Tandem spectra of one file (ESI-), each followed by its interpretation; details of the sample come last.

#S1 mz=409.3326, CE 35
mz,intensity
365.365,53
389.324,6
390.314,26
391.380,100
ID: Best ion formula, uncertain: C25H45O4-. A better scan would help confirm this. Much of the strong signal is not assigned to this ion. Retention 6106 s.

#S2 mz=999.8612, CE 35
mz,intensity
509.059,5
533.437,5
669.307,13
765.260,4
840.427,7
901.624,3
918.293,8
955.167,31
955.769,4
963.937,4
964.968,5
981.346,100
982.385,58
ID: Best ion formula, uncertain: C63H115O8-. A better scan would help confirm this. Much of the strong signal is not assigned to this ion. Retention 6110 s.

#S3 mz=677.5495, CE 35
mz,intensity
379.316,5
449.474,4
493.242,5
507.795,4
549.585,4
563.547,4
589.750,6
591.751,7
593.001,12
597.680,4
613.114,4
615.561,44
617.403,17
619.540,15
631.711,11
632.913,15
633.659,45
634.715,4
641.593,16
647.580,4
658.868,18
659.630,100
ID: Likely inorganic or metal-containing ion. Retention 6151 s.

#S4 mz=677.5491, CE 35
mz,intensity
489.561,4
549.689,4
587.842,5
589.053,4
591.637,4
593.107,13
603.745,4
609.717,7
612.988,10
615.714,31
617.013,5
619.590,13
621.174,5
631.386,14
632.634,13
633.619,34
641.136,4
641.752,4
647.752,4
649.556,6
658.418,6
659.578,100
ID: Likely inorganic or metal-containing ion. Retention 6173 s.

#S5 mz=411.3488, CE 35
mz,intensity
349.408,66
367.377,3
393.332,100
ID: The ion is C25H47O4-. A better scan would help confirm this. Retention 6185 s.

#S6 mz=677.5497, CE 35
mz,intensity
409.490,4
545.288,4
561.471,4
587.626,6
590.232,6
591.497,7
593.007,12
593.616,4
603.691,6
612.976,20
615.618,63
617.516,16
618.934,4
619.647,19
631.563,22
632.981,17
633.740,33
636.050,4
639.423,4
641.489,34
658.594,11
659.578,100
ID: Likely inorganic or metal-containing ion. Retention 6200 s.

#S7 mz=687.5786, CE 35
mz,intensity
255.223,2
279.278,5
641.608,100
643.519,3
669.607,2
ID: Likely inorganic or metal-containing ion. A better scan would help confirm this. Retention 6203 s.

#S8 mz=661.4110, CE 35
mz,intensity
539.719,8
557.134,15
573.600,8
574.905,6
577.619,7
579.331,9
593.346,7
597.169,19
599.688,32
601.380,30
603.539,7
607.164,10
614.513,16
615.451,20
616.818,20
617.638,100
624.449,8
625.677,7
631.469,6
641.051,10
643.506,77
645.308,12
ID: Best ion formula, uncertain: C41H57O7-. A better scan would help confirm this. Much of the strong signal is not assigned to this ion. Retention 6214 s.

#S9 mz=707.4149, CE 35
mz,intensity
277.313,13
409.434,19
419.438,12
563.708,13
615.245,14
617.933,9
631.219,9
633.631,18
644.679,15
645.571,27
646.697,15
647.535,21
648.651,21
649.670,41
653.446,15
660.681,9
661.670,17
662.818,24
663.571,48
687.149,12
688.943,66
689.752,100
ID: Best ion formula, uncertain: C42H59O9-. Another ion of the same compound would help confirm this. Much of the strong signal is not assigned to this ion. Retention 6219 s.

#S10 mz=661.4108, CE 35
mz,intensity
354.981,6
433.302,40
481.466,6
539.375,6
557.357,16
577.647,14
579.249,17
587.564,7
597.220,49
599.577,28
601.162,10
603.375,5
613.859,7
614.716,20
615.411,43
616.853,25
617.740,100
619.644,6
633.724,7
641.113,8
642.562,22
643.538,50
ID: Best ion formula, uncertain: C41H57O7-. Much of the strong signal is not assigned to this ion. Retention 6242 s.

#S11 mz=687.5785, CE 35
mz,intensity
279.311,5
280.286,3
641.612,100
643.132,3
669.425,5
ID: Likely inorganic or metal-containing ion. A better scan would help confirm this. Retention 6262 s.

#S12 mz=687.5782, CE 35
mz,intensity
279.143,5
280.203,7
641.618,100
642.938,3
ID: Likely inorganic or metal-containing ion. A better scan would help confirm this. Retention 6293 s.

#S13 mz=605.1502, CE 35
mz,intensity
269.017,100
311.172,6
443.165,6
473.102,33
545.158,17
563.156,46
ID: Best ion formula, uncertain: C28H29O15-. A better scan would help confirm this. Retention 6308 s.

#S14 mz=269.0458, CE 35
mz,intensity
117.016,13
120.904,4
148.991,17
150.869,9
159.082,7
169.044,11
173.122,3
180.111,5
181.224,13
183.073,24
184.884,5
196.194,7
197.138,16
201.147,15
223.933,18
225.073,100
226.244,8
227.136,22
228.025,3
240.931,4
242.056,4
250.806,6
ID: Best ion formula, uncertain: C15H9O5-. A better scan would help confirm this. Much of the strong signal is not assigned to this ion. Retention 6320 s.

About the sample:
Listed for the study as a whole: Petroselinum crispum, blank sample
Mass spectrometer: LTQ-FT (Thermo Fisher Scientific)
Sample metadata: cultivar: Paramount; tissue: shoot; organism: Petroselinum crispum; treatment: greenhouse grown
Project: LC-MS analysis of parsley
Accession: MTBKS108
